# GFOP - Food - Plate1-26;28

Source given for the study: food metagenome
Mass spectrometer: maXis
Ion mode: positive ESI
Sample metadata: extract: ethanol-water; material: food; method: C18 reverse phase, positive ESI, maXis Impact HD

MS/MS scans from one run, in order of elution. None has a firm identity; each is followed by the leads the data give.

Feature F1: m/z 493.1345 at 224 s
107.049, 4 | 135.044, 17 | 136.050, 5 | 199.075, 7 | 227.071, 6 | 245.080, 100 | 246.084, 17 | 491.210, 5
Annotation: Fragments: 245.080 C14H13O4+, 227.071 C14H11O3+, 199.075 C13H11O2+, 135.044 C8H7O2+, 107.049 C7H7O+. Best ion formula, uncertain: C23H25O12+. Confidence 0.89.

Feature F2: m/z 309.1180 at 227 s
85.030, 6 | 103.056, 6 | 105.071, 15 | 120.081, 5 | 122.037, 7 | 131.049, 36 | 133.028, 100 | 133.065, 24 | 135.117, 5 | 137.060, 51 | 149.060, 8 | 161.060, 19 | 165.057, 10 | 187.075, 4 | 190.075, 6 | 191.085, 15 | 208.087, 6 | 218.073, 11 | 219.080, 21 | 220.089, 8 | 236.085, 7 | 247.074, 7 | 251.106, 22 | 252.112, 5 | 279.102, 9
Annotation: Not annotated.

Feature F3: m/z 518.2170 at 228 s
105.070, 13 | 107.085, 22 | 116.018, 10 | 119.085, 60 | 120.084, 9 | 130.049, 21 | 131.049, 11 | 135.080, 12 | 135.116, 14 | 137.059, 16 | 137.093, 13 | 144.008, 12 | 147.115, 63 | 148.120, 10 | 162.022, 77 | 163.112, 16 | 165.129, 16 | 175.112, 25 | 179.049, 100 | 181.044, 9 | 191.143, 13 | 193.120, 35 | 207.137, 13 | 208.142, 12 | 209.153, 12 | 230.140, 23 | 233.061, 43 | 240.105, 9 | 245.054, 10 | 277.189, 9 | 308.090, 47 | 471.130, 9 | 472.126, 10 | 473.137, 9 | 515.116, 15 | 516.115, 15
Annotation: Fragment formulas: 308.090 C10H18N3O6S+, 233.061 C4H13N2O9+, 175.112 C12H15O+, 162.022 C5H8NO3S+, 119.085 C9H11+, 107.085 C8H11+. C22H36N3O9S+; most likely C22H35N3O9S as [M+H]+. No structure assigned. Likely class: Carboxylic acids and derivatives. Confidence 0.80.

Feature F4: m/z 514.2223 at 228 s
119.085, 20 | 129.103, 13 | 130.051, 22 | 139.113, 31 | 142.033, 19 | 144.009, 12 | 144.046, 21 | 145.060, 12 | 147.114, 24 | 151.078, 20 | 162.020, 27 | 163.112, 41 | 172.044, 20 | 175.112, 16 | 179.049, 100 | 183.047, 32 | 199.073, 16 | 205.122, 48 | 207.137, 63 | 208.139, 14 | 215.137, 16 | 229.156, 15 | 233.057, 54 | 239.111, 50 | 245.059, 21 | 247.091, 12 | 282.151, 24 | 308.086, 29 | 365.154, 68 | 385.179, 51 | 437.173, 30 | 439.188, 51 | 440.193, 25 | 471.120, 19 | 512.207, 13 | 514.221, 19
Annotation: Mass differences fit C2H5NO2 to 439.188, C5H7NO3 to 385.179. C23H36N3O8S+; most likely C23H35N3O8S as [M+H]+. No structure assigned. Confidence 0.77.

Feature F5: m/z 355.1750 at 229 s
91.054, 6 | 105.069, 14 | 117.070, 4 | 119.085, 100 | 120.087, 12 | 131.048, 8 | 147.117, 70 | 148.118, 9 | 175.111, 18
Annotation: Mass differences fit C6H12O6 to 175.111. Low-mass fragments fit 147.117 C11H15+, 119.085 C9H11+, 105.069 C8H9+, 91.054 C7H7+.

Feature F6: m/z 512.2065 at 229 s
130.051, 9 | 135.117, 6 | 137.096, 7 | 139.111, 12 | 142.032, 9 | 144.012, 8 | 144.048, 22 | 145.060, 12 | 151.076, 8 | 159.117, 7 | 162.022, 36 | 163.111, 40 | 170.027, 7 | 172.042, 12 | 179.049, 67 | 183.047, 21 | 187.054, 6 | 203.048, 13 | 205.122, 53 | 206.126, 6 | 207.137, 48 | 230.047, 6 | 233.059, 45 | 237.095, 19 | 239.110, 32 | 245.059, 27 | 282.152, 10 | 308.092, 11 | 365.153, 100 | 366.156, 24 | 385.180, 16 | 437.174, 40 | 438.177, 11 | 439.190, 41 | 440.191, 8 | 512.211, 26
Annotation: Mass differences fit C2H5NO2 to 437.174. Peaks explained: 439.190 C21H31N2O6S+, 365.153 C18H25N2O4S+, 207.137 C13H19O2+, 205.122 C13H17O2+. C23H34N3O8S+; most likely C23H33N3O8S as [M+H]+. No structure assigned. Confidence 0.72.
Structure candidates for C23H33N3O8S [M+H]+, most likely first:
- CCCC(SCC(NC(=O)CCC(N)C(=O)O)C(=O)NCC(=O)O)C1(C)OC(=O)C2=C1CCC=C2, p=0.15
- CC(C)(C)c1ccc(C(CC(=O)O)SCC(NC(=O)CCC(N)C(=O)O)C(=O)NCC(=O)O)cc1 (in silico), p=0.05
- none of these, p=0.80

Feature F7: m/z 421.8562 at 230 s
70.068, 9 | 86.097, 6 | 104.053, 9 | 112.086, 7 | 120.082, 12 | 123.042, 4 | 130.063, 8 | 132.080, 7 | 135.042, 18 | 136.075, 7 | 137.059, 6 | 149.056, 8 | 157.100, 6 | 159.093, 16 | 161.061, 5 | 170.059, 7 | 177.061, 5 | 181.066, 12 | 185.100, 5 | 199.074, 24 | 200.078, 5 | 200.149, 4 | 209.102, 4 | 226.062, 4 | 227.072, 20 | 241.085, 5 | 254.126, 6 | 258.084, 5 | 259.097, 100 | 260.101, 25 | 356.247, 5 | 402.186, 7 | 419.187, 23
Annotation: Low-mass fragments fit 157.100 C12H13+, 132.080 C9H10N+, 112.086 C5H10N3+, 86.097 C5H12N+.

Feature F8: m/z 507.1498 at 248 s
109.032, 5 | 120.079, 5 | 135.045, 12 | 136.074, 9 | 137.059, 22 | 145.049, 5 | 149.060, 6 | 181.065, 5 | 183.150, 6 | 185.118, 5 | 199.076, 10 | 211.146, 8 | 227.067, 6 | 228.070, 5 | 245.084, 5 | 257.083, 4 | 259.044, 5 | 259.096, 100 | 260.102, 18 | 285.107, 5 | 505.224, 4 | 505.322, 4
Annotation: Fragment formulas: 259.096 C15H15O4+, 199.076 C13H11O2+, 149.060 C9H9O2+, 137.059 C8H9O2+. C24H27O12+; most likely C24H26O12 as [M+H]+. No structure assigned. Confidence 0.88.
Structure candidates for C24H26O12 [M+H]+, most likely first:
- 6-O-malonyl-trans-rhaponticin, COc1ccc(C=Cc2cc(O)cc(OC3OC(COC(=O)CC(=O)O)C(O)C(O)C3O)c2)cc1O, p=0.47
- COc1cc(C=Cc2cc(O)cc(OC3OC(COC(=O)CC(=O)O)C(O)C(O)C3O)c2)ccc1O (in silico), p=0.03
- none of these, p=0.50

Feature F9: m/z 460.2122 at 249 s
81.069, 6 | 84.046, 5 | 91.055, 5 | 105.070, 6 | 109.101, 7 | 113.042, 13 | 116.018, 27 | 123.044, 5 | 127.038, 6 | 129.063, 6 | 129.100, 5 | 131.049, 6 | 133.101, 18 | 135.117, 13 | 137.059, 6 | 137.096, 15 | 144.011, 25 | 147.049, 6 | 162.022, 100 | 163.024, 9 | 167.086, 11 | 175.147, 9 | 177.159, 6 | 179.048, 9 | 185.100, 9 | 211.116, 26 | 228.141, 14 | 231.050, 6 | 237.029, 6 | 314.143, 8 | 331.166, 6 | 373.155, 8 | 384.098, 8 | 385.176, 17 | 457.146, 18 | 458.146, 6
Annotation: C20H34N3O7S+; most likely C20H33N3O7S as [M+H]+. No structure assigned. Confidence 0.88.

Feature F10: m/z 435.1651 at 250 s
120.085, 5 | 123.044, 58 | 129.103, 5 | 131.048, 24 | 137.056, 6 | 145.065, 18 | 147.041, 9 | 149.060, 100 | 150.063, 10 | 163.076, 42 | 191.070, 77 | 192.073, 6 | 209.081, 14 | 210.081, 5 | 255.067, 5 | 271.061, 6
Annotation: C22H27O9+; most likely C22H26O9 as [M+H]+. No structure assigned. A better scan would help confirm this. Confidence 0.86.
Structure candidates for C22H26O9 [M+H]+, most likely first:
- Ciwujiatone, COc1cc(C(=O)C2COC(c3cc(OC)c(O)c(OC)c3)C2CO)cc(OC)c1O, p=0.36
- none of these, p=0.64

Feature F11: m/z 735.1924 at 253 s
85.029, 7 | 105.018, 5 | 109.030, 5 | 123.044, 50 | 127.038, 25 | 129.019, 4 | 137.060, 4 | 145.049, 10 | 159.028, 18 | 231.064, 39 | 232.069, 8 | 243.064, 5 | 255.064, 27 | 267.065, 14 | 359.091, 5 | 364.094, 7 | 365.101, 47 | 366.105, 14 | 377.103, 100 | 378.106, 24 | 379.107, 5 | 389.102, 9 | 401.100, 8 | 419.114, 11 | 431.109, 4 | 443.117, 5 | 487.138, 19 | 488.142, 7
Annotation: Main product ions: 487.138 C28H23O8+, 377.103 C22H17O6+, 365.101 C21H17O6+, 255.064 C15H11O4+, 127.038 C6H7O3+, 123.044 C7H7O2+. C37H35O16+; most likely C37H34O16 as [M+H]+. No structure assigned. Confidence 0.90.

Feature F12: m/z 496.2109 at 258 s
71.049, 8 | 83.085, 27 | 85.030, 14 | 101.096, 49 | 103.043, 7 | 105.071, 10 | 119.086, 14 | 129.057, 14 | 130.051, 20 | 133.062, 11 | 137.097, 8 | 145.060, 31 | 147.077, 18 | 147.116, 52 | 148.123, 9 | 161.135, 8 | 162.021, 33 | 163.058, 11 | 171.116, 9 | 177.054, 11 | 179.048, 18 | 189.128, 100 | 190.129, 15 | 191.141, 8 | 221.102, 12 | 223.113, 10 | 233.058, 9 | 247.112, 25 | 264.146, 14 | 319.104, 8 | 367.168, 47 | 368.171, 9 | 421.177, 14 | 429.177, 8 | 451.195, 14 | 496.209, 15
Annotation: Mass differences fit C2H5NO2 to 421.177, C5H7NO3 to 367.168. Fragments: 367.168 C18H27N2O4S+, 189.128 C13H17O+, 147.116 C11H15+, 101.096 C6H13O+. C23H34N3O7S+; most likely C23H33N3O7S as [M+H]+. No structure assigned. Likely class: Carboxylic acids and derivatives. Confidence 0.87.

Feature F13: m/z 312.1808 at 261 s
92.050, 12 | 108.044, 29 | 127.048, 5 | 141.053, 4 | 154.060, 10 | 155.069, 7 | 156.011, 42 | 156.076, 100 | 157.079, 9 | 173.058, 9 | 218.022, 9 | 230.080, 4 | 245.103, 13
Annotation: Composition C16H26NO5+; not identified further. A better scan would help confirm this. Some main peaks are unassigned, so the spectrum may be mixed.

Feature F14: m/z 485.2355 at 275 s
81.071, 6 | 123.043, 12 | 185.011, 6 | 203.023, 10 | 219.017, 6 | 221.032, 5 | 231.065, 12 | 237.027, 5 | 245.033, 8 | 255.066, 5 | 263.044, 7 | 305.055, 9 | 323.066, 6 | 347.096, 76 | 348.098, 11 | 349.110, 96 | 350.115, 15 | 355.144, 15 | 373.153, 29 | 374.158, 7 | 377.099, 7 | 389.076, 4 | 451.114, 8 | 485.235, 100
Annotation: Best ion formula, uncertain: C24H37O10+. A better scan would help confirm this.

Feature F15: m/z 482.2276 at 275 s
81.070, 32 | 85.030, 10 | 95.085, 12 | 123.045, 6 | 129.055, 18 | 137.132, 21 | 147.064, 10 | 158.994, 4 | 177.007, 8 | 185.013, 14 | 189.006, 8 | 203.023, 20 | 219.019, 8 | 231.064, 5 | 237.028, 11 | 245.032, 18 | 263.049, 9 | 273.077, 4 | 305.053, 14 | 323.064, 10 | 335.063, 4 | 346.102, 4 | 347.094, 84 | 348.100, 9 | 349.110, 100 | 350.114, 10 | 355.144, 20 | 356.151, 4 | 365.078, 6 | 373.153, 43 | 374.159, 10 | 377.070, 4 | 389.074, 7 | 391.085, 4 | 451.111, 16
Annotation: Low-mass fragments fit 137.132 C10H17+, 129.055 C6H9O3+, 95.085 C7H11+, 81.070 C6H9+.

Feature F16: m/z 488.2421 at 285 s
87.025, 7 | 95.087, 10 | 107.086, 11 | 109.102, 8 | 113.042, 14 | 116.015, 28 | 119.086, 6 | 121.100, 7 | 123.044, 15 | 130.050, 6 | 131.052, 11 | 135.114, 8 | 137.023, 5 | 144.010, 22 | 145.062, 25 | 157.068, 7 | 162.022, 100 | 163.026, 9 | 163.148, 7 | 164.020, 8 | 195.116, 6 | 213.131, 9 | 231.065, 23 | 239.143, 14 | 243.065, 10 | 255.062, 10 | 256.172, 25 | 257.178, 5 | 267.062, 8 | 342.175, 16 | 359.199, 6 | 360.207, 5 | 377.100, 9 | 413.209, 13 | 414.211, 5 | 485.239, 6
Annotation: Mass differences fit C2H5NO2 to 413.209. Main product ions: 256.172 C14H26NOS+, 162.022 C5H8NO3S+, 116.015 C4H6NOS+. Best ion formula, uncertain: C22H38N3O7S+. Confidence 0.54.
